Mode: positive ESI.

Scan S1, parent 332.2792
79.0549[2%]
81.0705[15%] (C6H9+)
83.0861[7%] (C6H11+)
85.0653[2%]
91.0547[3%]
93.0704[5%] (C7H9+)
95.0860[18%] (C7H11+)
97.1016[2%]
105.0702[4%] (C8H9+)
107.0859[4%]
109.0653[2%]
109.1015[51%] (C8H13+)
111.0807[3%]
119.0857[11%] (C9H11+)
121.1014[5%]
123.0807[2%]
123.1170[3%]
133.1013[5%]
135.1169[4%] (C10H15+ (loss of C8H23NO4))
137.0962[6%] (C9H13O+ (loss of C9H25NO3))
137.1325[5%] (C10H17+ (loss of C8H21NO4))
155.1067[72%] (C9H15O2+ (loss of C9H23NO2))
161.1325[19%] (C12H17+ (loss of C6H21NO4))
173.1173[100%] (C9H17O3+ (loss of C9H21NO))
179.1430[14%] (C12H19O+ (loss of C6H19NO3))
279.2317[9%] (C18H31O2+ (loss of 2 H2O + NH3))
297.2058[2%]
Likely formula C18H34O4 ([M+NH4]+, ion C18H38NO4+). (p = 0.85). Retention 9.0 min.

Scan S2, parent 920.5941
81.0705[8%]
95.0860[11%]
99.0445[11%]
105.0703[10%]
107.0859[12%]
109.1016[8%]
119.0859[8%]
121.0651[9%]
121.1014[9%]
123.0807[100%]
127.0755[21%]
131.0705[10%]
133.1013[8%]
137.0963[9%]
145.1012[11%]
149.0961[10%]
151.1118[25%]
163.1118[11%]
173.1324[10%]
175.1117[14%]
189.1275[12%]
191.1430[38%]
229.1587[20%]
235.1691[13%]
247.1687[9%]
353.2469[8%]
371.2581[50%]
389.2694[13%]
Low-mass fragments fit 173.1324 C13H17+, 163.1118 C11H15O+, 151.1118 C10H15O+, 149.0961 C10H13O+, 137.0963 C9H13O+, 131.0705 C6H11O3+, 127.0755 C7H11O2+, 121.0651 C8H9O+, 119.0859 C9H11+, 109.1016 C8H13+, 107.0859 C8H11+, 105.0703 C8H9+, 99.0445 C5H7O2+, 95.0860 C7H11+, 81.0705 C6H9+. Retention 9.4 min.

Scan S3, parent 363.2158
79.0549[12%] (C6H7+)
81.0704[13%] (C6H9+)
85.0653[12%] (C5H9O+)
87.0446[8%] (C4H7O2+)
91.0547[11%] (C7H7+)
93.0704[13%] (C7H9+)
95.0496[11%] (C6H7O+)
95.0860[12%] (C7H11+)
105.0702[14%] (C8H9+)
107.0859[10%] (C8H11+)
109.0651[13%] (C7H9O+)
117.0702[8%] (C9H9+)
119.0857[12%] (C9H11+)
121.0650[10%] (C8H9O+)
123.0807[10%]
131.0856[11%]
132.0479[14%]
133.1012[9%]
135.0805[9%] (C9H11O+)
137.0597[11%] (C8H9O2+)
145.1012[10%]
149.0743[44%]
149.0952[8%]
156.1020[100%]
233.1319[72%] (C18H17+ (loss of C3H14O5))
261.1274[11%] (C19H17O+ (loss of C2H14O4))
345.1825[39%]
363.2157[28%] (C21H31O5+ (precursor))
Ion formula probably C21H31O5+. (p = 0.86). Retention 6.3 min.
Ranked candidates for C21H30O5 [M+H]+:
- CC12CCC(=O)C=C1CCC1C2C(=O)CC2(C)C1CCC2(O)C(O)CO (8%)
- Hydrocortisone, CC12CCC(=O)C=C1CCC1C2C(O)CC2(C)C1CCC2(O)C(=O)CO (7%)
- something else (85%)

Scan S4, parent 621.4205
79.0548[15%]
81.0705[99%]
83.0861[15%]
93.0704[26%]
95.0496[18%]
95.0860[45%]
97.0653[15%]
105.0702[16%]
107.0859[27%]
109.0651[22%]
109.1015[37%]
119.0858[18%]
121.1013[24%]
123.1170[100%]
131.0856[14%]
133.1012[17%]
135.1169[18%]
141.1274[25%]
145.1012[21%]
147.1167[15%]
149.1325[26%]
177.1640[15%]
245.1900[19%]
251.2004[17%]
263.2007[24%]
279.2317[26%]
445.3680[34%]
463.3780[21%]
Candidate ion formulas, none certain: C32H61O11+ 0.81. Top candidate: [M+H]+ of C32H60O11. Assuming C32H61O11+: main product ions: 463.3780 C29H51O4+, 445.3680 C29H49O3+, 279.2317 C18H31O2+, 263.2007 C17H27O2+, 251.2004 C16H27O2+, 245.1900 C17H25O+, 177.1640 C13H21+, 149.1325 C11H17+, 141.1274 C9H17O+, 135.1169 C10H15+, 123.1170 C9H15+, 119.0858 C9H11+, 109.1015 C8H13+, 109.0651 C7H9O+, 107.0859 C8H11+, 105.0702 C8H9+, 97.0653 C6H9O+, 95.0860 C7H11+, 95.0496 C6H7O+, 93.0704 C7H9+, 83.0861 C6H11+, 81.0705 C6H9+, 79.0548 C6H7+. Retention 8.1 min.

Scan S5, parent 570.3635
81.0705[22%] (C6H9+)
93.0704[23%] (C7H9+)
95.0860[32%] (C7H11+)
105.0703[17%] (C8H9+)
107.0859[42%] (C8H11+)
109.1015[30%] (C8H13+)
119.0857[18%] (C9H11+)
121.1013[26%]
123.0806[25%]
131.0856[15%]
133.1013[22%]
135.0805[28%] (C9H11O+)
137.0962[16%] (C9H13O+)
139.0755[38%] (C8H11O2+)
145.1013[28%]
147.1169[23%]
149.0959[20%] (C10H13O+)
159.1168[18%] (C12H15+)
163.1116[17%] (C11H15O+)
165.0910[28%] (C10H13O2+)
183.1019[19%] (C10H15O3+)
197.1174[15%] (C11H17O3+)
205.1223[15%] (C13H17O2+)
223.1320[30%]
481.2940[23%] (C30H41O5+ (loss of H11NO4))
499.3056[55%] (C30H43O6+ (loss of H9NO3))
517.3160[100%] (C30H45O7+ (loss of 2 H2O + NH3))
535.3271[25%] (C30H47O8+ (loss of H2O + NH3))
Ion formula probably C30H52NO9+. (p = 0.83). Retention 8.9 min.

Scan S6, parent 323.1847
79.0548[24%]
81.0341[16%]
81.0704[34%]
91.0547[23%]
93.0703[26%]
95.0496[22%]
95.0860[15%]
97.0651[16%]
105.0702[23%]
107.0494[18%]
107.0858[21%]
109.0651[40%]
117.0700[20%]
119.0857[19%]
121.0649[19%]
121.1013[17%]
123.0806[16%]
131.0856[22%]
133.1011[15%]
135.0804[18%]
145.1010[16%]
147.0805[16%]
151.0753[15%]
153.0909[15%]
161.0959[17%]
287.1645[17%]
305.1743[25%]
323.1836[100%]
Losses from the precursor: H2O to 305.1743, 2 H2O to 287.1645. Low-mass fragments fit 135.0804 C9H11O+, 121.0649 C8H9O+, 119.0857 C9H11+, 117.0700 C9H9+, 109.0651 C7H9O+, 107.0858 C8H11+, 107.0494 C7H7O+, 105.0702 C8H9+, 97.0651 C6H9O+, 95.0860 C7H11+, 95.0496 C6H7O+, 93.0703 C7H9+, 91.0547 C7H7+, 81.0704 C6H9+, 81.0341 C5H5O+, 79.0548 C6H7+. Commonly read as 91.0547 (benzyl or tropylium), though other structures fit. Retention 5.6 min.

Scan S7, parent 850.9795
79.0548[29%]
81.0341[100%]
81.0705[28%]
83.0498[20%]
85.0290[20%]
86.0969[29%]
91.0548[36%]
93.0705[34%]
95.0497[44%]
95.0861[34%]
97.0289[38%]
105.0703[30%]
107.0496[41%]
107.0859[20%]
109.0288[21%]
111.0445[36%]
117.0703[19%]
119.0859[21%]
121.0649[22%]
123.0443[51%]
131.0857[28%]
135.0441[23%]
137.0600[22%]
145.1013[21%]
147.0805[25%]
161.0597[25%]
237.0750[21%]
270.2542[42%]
Low-mass fragments fit 137.0600 C8H9O2+, 123.0443 C7H7O2+, 121.0649 C8H9O+, 119.0859 C9H11+, 117.0703 C9H9+, 111.0445 C6H7O2+, 109.0288 C6H5O2+, 107.0859 C8H11+, 107.0496 C7H7O+, 105.0703 C8H9+, 97.0289 C5H5O2+, 95.0861 C7H11+, 95.0497 C6H7O+, 93.0705 C7H9+, 91.0548 C7H7+, 86.0969 C5H12N+, 85.0290 C4H5O2+, 83.0498 C5H7O+, 81.0705 C6H9+, 81.0341 C5H5O+, 79.0548 C6H7+. Commonly read as 91.0548 (benzyl or tropylium), 86.0969 (leucine or isoleucine immonium), though other structures fit. Retention 6.1 min.

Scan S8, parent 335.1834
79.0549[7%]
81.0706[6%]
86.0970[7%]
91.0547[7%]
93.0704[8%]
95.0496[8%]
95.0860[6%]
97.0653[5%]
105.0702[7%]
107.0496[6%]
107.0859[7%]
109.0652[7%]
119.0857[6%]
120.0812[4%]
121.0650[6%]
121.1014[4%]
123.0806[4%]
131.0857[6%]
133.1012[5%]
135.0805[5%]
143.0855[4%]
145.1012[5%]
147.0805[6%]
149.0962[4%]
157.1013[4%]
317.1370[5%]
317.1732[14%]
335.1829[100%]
Losses from the precursor: H2O to 317.1732. Low-mass fragments fit 157.1013 C12H13+, 149.0962 C10H13O+, 143.0855 C11H11+, 135.0805 C9H11O+, 121.0650 C8H9O+, 120.0812 C8H10N+, 119.0857 C9H11+, 109.0652 C7H9O+, 107.0859 C8H11+, 107.0496 C7H7O+, 105.0702 C8H9+, 97.0653 C6H9O+, 95.0860 C7H11+, 95.0496 C6H7O+, 93.0704 C7H9+, 91.0547 C7H7+, 86.0970 C5H12N+, 79.0549 C6H7+. Commonly read as 120.0812 (phenylalanine immonium), 91.0547 (benzyl or tropylium), 86.0970 (leucine or isoleucine immonium), though other structures fit. Retention 5.3 min.

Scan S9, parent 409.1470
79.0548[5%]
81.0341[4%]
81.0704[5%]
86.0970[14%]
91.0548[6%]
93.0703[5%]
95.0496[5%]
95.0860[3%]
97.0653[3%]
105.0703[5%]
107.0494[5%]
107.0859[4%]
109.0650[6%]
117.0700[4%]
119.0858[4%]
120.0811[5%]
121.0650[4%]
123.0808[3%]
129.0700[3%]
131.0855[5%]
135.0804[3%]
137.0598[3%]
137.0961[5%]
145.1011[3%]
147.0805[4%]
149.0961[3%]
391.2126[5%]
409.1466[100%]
Low-mass fragments fit 149.0961 C10H13O+, 137.0961 C9H13O+, 135.0804 C9H11O+, 129.0700 C10H9+, 121.0650 C8H9O+, 120.0811 C8H10N+, 119.0858 C9H11+, 117.0700 C9H9+, 109.0650 C7H9O+, 107.0859 C8H11+, 107.0494 C7H7O+, 105.0703 C8H9+, 97.0653 C6H9O+, 95.0860 C7H11+, 95.0496 C6H7O+, 93.0703 C7H9+, 91.0548 C7H7+, 86.0970 C5H12N+, 81.0704 C6H9+, 81.0341 C5H5O+, 79.0548 C6H7+. Commonly read as 120.0811 (phenylalanine immonium), 91.0548 (benzyl or tropylium), 86.0970 (leucine or isoleucine immonium), though other structures fit. Retention 5.4 min.

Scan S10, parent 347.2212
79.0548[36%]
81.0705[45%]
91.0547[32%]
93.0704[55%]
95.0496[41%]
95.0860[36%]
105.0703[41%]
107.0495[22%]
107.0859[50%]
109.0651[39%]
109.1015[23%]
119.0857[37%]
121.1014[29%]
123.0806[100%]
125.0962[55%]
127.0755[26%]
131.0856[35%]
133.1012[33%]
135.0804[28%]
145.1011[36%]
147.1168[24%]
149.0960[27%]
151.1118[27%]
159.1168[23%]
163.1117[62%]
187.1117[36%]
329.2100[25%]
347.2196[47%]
Low-mass fragments fit 163.1117 C11H15O+, 159.1168 C12H15+, 151.1118 C10H15O+, 149.0960 C10H13O+, 135.0804 C9H11O+, 127.0755 C7H11O2+, 125.0962 C8H13O+, 119.0857 C9H11+, 109.1015 C8H13+, 109.0651 C7H9O+, 107.0859 C8H11+, 107.0495 C7H7O+, 105.0703 C8H9+, 95.0860 C7H11+, 95.0496 C6H7O+, 93.0704 C7H9+, 91.0547 C7H7+, 81.0705 C6H9+, 79.0548 C6H7+. Commonly read as 91.0547 (benzyl or tropylium), though other structures fit. Retention 7.7 min.

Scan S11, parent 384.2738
79.0548[39%] (C6H7+)
81.0704[58%] (C6H9+)
91.0547[48%] (C7H7+)
93.0703[59%] (C7H9+)
95.0859[52%] (C7H11+)
99.0444[100%] (C5H7O2+)
101.0601[73%] (C5H9O2+)
105.0702[51%] (C8H9+)
107.0858[41%] (C8H11+)
109.0651[29%] (C7H9O+)
109.1014[40%] (C8H13+)
117.0701[50%] (C9H9+)
119.0857[50%] (C9H11+)
121.1013[30%]
123.0805[41%]
129.0549[35%] (C6H9O3+)
129.0698[42%] (C10H9+)
131.0703[67%] (C6H11O3+)
131.0856[63%]
133.1012[41%]
139.0753[33%] (C8H11O2+)
143.0855[39%] (C11H11+)
145.1011[52%]
147.1167[39%]
157.1010[31%] (C12H13+)
159.1166[35%] (C12H15+)
171.1165[32%] (C13H15+)
187.1480[37%] (C14H19+ (loss of C7H19NO5))
A weak lead: FA 20:4;O3 methyl ester, C21H34O5, [M+NH4]+. (p = 0.69). Retention 9.2 min.

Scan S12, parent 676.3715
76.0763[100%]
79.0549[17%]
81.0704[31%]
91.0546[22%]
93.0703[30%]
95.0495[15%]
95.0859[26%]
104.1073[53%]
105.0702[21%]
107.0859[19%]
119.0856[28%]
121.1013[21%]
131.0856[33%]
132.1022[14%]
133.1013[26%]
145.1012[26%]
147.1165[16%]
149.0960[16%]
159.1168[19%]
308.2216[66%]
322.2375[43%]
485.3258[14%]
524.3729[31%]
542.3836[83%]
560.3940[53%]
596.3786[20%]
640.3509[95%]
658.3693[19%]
Candidate ion formulas, none certain: C33H58NO11S+ 0.54. Assuming C33H58NO11S+: main product ions: 640.3509 C33H54NO9S+, 596.3786 C32H54NO9+, 485.3258 C30H45O5+, 322.2375 C19H32NO3+, 308.2216 C18H30NO3+, 159.1168 C12H15+, 149.0960 C10H13O+, 132.1022 C6H14NO2+, 119.0856 C9H11+, 107.0859 C8H11+, 105.0702 C8H9+, 104.1073 C5H14NO+, 95.0859 C7H11+, 95.0495 C6H7O+, 93.0703 C7H9+, 91.0546 C7H7+, 81.0704 C6H9+, 79.0549 C6H7+, 76.0763 C3H10NO+. Losses from the precursor: 2 H2O to 640.3509. Retention 8.6 min.

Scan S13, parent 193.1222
79.0548[9%] (C6H7+ (loss of C6H10O2))
81.0341[3%]
81.0705[9%] (C6H9+ (loss of C6H8O2))
91.0547[24%] (C7H7+ (loss of C5H10O2))
93.0704[17%] (C7H9+ (loss of C5H8O2))
95.0496[6%] (C6H7O+ (loss of C6H10O))
95.0860[8%] (C7H11+ (loss of C5H6O2))
105.0702[36%] (C8H9+ (loss of C4H8O2))
107.0859[8%] (C8H11+ (loss of C4H6O2))
109.0651[9%] (C7H9O+ (loss of C5H8O))
119.0857[26%] (C9H11+ (loss of C3H6O2))
123.0806[4%]
129.0699[7%] (C10H9+ (loss of C2H8O2))
131.0856[13%]
133.0649[11%] (C9H9O+ (loss of C3H8O))
133.1012[100%]
135.0804[14%] (C9H11O+ (loss of C3H6O))
135.1167[4%]
137.0597[5%] (C8H9O2+ (loss of C4H8))
147.0804[8%] (C10H11O+ (loss of C2H6O))
147.1168[30%]
149.0960[4%]
151.0753[12%] (C9H11O2+ (loss of C3H6))
151.1117[4%] (C10H15O+ (loss of C2H2O))
157.1012[8%] (C12H13+ (loss of 2 H2O))
175.1117[24%] (C12H15O+ (loss of H2O))
175.1477[4%]
193.1221[27%] (C12H17O2+ (precursor))
Likely Jasmonic acid, CCC=CCC1C(=O)CCC1CC(=O)O or a close isomer (C12H18O3, [M+H-H2O]+). (p = 0.79). Retention 6.5 min.
Ranked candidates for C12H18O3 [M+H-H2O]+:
- Jasmonic acid, CCC=CCC1C(=O)CCC1CC(=O)O (34%)
- something else (66%)

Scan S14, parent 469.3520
79.0548[16%] (C6H7+)
81.0705[46%] (C6H9+)
85.0654[12%] (C5H9O+)
91.0547[17%] (C7H7+)
93.0704[29%] (C7H9+)
95.0496[9%] (C6H7O+)
95.0860[100%] (C7H11+)
105.0703[24%] (C8H9+)
107.0859[26%] (C8H11+)
109.0651[8%] (C7H9O+)
109.1015[24%] (C8H13+)
111.0807[7%] (C7H11O+)
119.0857[23%] (C9H11+)
121.1013[19%]
131.0856[12%]
133.1012[24%]
135.1169[16%] (C10H15+)
137.1324[10%] (C10H17+)
145.1012[18%]
147.1168[17%]
149.0961[7%] (C10H13O+)
149.1324[12%] (C11H17+)
157.1012[9%] (C12H13+)
159.1167[12%] (C12H15+)
161.1326[10%] (C12H17+)
173.1323[7%] (C13H17+)
175.1481[26%] (C13H19+)
201.1639[10%] (C15H21+)
Ion formula probably C27H49O6+. This spectrum alone may not be enough to confirm it. (p = 0.63). Retention 8.6 min.

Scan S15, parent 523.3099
79.0549[36%] (C6H7+)
81.0341[42%] (C5H5O+)
81.0704[39%] (C6H9+)
84.0813[24%] (C5H10N+)
86.0969[53%] (C5H12N+)
91.0548[33%] (C7H7+)
93.0704[43%] (C7H9+)
95.0496[40%] (C6H7O+)
95.0860[71%] (C7H11+)
97.0652[24%] (C6H9O+)
99.0445[100%] (C5H7O2+)
105.0703[40%] (C8H9+)
107.0495[60%] (C7H7O+)
107.0859[46%] (C8H11+)
109.1015[61%] (C8H13+)
117.0702[28%] (C9H9+)
119.0858[40%] (C9H11+)
120.0810[64%] (C8H10N+)
121.0650[41%] (C8H9O+)
121.1014[25%]
131.0704[76%] (C6H11O3+)
131.0853[28%]
135.1169[34%] (C10H15+)
147.0804[34%] (C10H11O+)
165.1275[27%] (C11H17O+)
166.0862[25%] (C9H12NO2+)
167.0705[26%] (C9H11O3+)
181.0861[39%] (C10H13O3+)
Ion formula probably C24H44N4NaO7+. This ion alone may not settle the call. (p = 0.65). Retention 6.2 min.

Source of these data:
Source given for the study: environmental samples
Acquired on: Q Exactive
Setting: sea foam
Material: seawater dissolved organic matter
Extract: PPL solid-phase extraction
Study: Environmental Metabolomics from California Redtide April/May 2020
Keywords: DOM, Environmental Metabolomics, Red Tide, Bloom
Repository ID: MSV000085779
